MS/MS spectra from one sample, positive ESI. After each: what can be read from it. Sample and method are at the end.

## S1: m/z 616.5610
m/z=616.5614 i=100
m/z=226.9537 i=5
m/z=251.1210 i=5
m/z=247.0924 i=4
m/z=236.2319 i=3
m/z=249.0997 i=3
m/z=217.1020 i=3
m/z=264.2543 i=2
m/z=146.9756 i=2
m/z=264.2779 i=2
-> Ion formula probably C40H74NO3+. A better scan would help confirm this. Eluted at 10.6 min.

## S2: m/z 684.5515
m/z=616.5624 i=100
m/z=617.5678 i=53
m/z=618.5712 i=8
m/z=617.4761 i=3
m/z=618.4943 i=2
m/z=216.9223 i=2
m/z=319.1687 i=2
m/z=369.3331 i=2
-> Likely inorganic or metal-containing ion. (p = 0.80). Eluted at 10.6 min.

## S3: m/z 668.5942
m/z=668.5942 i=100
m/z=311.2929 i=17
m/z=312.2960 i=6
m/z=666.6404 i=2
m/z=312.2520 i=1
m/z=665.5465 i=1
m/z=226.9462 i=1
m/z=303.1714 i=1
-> Likely inorganic or metal-containing ion. A better scan would help confirm this. (p = 0.77). Eluted at 10.7 min.

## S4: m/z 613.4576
m/z=245.1155 i=100
m/z=613.4573 i=20 id=C40H62NaO3+ precursor
m/z=283.2617 i=17 id=C18H35O2+
m/z=134.9968 i=13
m/z=246.1143 i=12
m/z=270.9736 i=6
m/z=421.2096 i=5
m/z=321.1297 i=5
m/z=284.2820 i=4
m/z=341.0692 i=4
-> Ion formula probably C40H62NaO3+. This ion alone may not settle the call. (p = 0.59). Eluted at 10.8 min.

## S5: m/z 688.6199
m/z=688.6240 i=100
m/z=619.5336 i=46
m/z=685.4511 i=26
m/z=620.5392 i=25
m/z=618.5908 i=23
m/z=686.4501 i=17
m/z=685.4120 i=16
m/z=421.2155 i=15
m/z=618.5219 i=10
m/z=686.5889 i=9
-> Composition C42H83NNaO4+; not identified further. This ion alone may not settle the call. Much of the strong signal is not assigned to this ion. Eluted at 10.9 min.

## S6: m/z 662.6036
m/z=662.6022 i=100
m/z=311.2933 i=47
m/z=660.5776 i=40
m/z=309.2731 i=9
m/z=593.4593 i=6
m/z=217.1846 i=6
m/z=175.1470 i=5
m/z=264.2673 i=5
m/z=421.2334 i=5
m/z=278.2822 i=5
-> Likely inorganic or metal-containing ion. A better scan would help confirm this. (p = 0.76). Eluted at 11.0 min.

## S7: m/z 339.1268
m/z=279.0701 i=100 id=C14H10F3N2O+ (C3H8O lost)
m/z=297.0828 i=74 id=C14H12F3N2O2+ (C3H6 lost)
m/z=280.0748 i=22
m/z=297.0415 i=10
m/z=298.0826 i=10
m/z=259.0674 i=4
m/z=210.0772 i=4
m/z=239.0546 i=4
m/z=264.0421 i=4
m/z=213.0120 i=3
-> Ion formula probably C17H18F3N2O2+. (p = 0.65). Eluted at 11.0 min.
Chance of each structure for C17H17F3N2O2 [M+H]+: 0.41 Cc1c(Nc2ncccc2C(=O)OC(C)C)cccc1C(F)(F)F; 0.59 none of these

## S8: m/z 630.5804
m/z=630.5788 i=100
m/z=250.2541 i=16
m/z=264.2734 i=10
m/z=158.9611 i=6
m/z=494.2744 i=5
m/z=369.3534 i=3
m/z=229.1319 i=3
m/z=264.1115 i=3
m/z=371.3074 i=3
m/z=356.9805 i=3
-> A weak lead: Cer 41:4;O2, C41H75NO3, [M+H]+. Eluted at 11.0 min.

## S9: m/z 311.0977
m/z=279.0714 i=100 id=C14H10F3N2O+ (CH4O lost)
m/z=311.0977 i=23 id=C15H14F3N2O2+ precursor
m/z=280.0760 i=17
m/z=264.0448 i=10
m/z=259.0691 i=6
m/z=257.0694 i=4
m/z=239.0618 i=3
m/z=210.0773 i=2
-> [M+H]+ of C15H13F3N2O2; best candidate, uncertain: COC(=O)c1cccnc1Nc1cccc(C(F)(F)F)c1C. (p = 0.54). Eluted at 11.1 min.
Chance of each structure for C15H13F3N2O2 [M+H]+: 0.54 COC(=O)c1cccnc1Nc1cccc(C(F)(F)F)c1C; 0.46 none of these

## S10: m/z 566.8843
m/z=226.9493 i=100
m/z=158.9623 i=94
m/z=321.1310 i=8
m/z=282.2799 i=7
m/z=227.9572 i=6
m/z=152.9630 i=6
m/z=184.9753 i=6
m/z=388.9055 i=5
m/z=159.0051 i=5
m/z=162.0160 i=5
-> Likely inorganic or metal-containing ion. (p = 0.80). Eluted at 11.4 min.

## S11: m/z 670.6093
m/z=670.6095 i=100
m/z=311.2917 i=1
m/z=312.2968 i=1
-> Likely inorganic or metal-containing ion. A better scan would help confirm this. (p = 0.78). Eluted at 11.5 min.

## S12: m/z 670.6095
m/z=670.6096 i=100 id=C42H81NNaO3+ precursor
m/z=312.2916 i=1 id=C19H38NO2+
m/z=311.2986 i=1
-> A weak lead: Cer 42:2;O2, C42H81NO3, [M+Na]+. This ion alone may not settle the call. (p = 0.57). Eluted at 11.5 min.

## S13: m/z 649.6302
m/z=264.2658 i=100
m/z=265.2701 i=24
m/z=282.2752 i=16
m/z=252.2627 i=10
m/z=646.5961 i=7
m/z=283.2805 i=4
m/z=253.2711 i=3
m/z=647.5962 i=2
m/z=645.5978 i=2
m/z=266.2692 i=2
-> A weak lead: Cer 42:2;O2, C42H81NO3, [M+H]+. What was isolated is the M+1 isotope of that ion. (p = 0.53). Eluted at 11.5 min.

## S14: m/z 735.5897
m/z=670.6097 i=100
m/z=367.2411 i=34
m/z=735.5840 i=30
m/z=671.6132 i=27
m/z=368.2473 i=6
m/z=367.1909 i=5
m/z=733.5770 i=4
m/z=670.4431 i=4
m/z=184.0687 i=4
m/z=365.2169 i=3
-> Ion formula probably C46H80NaO5+. A better scan would help confirm this. Much of the strong signal is not assigned to this ion. Eluted at 11.6 min.

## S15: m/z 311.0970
m/z=279.0711 i=100 id=C14H10F3N2O+ (CH4O lost)
m/z=280.0735 i=21
m/z=311.0949 i=20
m/z=264.0487 i=11
m/z=259.0663 i=7
m/z=239.0606 i=5 id=C11H9F2N2O2+ (C4H5F lost)
m/z=281.0746 i=3
m/z=280.0128 i=3
m/z=265.0607 i=2
-> [M+H]+ of C15H13F3N2O2; best candidate, uncertain: COC(=O)c1cccnc1Nc1cccc(C(F)(F)F)c1C. (p = 0.54). Eluted at 11.6 min.
Chance of each structure for C15H13F3N2O2 [M+H]+: 0.54 COC(=O)c1cccnc1Nc1cccc(C(F)(F)F)c1C; 0.46 none of these

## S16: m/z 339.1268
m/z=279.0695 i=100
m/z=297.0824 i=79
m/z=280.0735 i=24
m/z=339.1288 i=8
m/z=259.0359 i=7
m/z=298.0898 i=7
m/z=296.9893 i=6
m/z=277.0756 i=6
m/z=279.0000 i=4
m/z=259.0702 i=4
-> Tentative formulas, best first: C18H19N4OS+, score 0.35. Eluted at 11.6 min.

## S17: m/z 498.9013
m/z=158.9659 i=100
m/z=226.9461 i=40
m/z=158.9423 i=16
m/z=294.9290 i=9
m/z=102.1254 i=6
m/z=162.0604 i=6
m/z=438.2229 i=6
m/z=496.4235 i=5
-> Likely inorganic or metal-containing ion. A better scan would help confirm this. (p = 0.77). Eluted at 11.9 min.

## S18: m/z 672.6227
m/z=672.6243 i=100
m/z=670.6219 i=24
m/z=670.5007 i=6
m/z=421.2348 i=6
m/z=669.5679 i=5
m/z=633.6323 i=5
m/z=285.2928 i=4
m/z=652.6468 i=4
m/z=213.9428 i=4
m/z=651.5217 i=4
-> Ion formula probably C42H83NNaO3+. This ion alone may not settle the call. Eluted at 12.0 min.

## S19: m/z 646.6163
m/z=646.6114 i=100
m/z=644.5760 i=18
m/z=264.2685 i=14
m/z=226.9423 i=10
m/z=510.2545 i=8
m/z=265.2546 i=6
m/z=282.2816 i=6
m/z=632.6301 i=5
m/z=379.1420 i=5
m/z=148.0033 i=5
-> Ion formula probably C40H81NNaO3+. This ion alone may not settle the call. Eluted at 12.1 min.

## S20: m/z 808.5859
m/z=146.9809 i=100 id=C2H5NaO4P+
m/z=625.5195 i=44
m/z=184.0735 i=32
m/z=749.5092 i=31 id=C41H75NaO8P+ (C3H9N lost)
m/z=808.5914 i=26
m/z=603.5352 i=23
m/z=626.5231 i=17
m/z=467.2575 i=8
m/z=164.9909 i=7 id=C2H7NaO5P+
m/z=750.4999 i=7 id=C40H74NNaO8P+ (C4H10 lost)
-> Composition C44H84NNaO8P+; not identified further. Class: Glycerophospholipids. (p = 0.95). Eluted at 12.1 min.

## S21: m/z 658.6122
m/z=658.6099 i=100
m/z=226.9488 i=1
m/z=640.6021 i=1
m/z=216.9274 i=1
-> Composition C41H81NNaO3+; not identified further. This ion alone may not settle the call. Eluted at 12.2 min.

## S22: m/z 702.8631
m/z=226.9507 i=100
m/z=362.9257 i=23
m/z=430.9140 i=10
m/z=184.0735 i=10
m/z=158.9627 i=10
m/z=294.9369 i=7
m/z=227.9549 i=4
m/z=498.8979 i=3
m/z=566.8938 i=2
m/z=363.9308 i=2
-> Probably not a sample metabolite as such: salt cluster ion, C7H14O21P2Na9+. A better scan would help confirm this. (p = 0.61). Eluted at 12.2 min.

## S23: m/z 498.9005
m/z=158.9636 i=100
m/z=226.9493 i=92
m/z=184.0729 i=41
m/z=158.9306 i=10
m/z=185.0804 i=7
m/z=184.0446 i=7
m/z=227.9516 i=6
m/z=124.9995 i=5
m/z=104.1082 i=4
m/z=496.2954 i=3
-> Likely inorganic or metal-containing ion. (p = 0.80). Eluted at 12.3 min.

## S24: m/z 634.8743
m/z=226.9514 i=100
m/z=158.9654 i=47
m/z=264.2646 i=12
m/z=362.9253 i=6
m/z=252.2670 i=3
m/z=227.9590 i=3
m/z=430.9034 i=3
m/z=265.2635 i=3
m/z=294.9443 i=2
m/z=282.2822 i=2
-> Likely inorganic or metal-containing ion. (p = 0.80). Eluted at 12.3 min.

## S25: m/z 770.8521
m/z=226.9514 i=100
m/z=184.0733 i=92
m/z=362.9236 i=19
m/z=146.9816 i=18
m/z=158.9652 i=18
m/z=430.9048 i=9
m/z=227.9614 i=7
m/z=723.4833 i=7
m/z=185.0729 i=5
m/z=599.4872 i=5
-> Probably not a sample metabolite as such: salt cluster ion, C11H7O18F6Na10+. A better scan would help confirm this. (p = 0.88). Eluted at 12.3 min.

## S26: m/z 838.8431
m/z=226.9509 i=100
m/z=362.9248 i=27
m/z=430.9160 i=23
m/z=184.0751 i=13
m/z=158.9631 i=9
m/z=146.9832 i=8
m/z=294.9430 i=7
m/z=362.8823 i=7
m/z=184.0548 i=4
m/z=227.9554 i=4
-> Probably not a sample metabolite as such: salt cluster ion, C12H8O20F6Na11+. (p = 0.89). Eluted at 12.3 min.

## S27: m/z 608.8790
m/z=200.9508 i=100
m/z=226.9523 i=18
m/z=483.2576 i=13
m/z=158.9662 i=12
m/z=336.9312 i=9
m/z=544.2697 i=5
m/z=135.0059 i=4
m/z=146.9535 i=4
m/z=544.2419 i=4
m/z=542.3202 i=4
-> Likely inorganic or metal-containing ion. (p = 0.80). Eluted at 12.3 min.

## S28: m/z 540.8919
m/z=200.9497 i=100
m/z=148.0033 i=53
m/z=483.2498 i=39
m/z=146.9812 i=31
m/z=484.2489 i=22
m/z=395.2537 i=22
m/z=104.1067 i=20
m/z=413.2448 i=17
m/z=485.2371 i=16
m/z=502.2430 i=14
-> Likely inorganic or metal-containing ion. A better scan would help confirm this. (p = 0.60). Eluted at 12.3 min.

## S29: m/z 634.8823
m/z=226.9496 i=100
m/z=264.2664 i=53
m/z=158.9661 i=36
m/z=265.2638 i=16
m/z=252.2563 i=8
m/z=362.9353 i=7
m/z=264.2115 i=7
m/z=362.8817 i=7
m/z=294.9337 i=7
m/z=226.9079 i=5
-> Likely inorganic or metal-containing ion. A better scan would help confirm this. (p = 0.74). Eluted at 12.3 min.

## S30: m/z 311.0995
m/z=279.0738 i=100 id=C14H10F3N2O+ (CH4O lost)
m/z=311.0993 i=25 id=C15H14F3N2O2+ precursor
m/z=280.0763 i=14
m/z=264.0500 i=6
m/z=259.0707 i=6
m/z=239.0620 i=4 id=C11H9F2N2O2+ (C4H5F lost)
m/z=279.0026 i=3
m/z=210.0801 i=2
m/z=265.0547 i=2
m/z=257.0728 i=2
-> [M+H]+ of C15H13F3N2O2; best candidate, uncertain: COC(=O)c1cccnc1Nc1cccc(C(F)(F)F)c1C. (p = 0.54). Eluted at 13.0 min.
Chance of each structure for C15H13F3N2O2 [M+H]+: 0.54 COC(=O)c1cccnc1Nc1cccc(C(F)(F)F)c1C; 0.46 none of these

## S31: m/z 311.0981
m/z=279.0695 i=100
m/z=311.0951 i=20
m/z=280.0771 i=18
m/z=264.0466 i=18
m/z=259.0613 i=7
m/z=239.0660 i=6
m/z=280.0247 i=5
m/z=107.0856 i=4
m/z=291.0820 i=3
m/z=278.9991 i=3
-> Losses from the precursor: CH4O to 279.0695. Tentative formulas, best first: C12H15N4O6+, score 0.18. Eluted at 14.0 min.

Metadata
Source given for the study: animalia
Mass spectrometer: maXis
Preparation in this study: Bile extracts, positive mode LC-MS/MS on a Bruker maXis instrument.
Material: bile
Method: positive mode LC-MS/MS, maXis
Title: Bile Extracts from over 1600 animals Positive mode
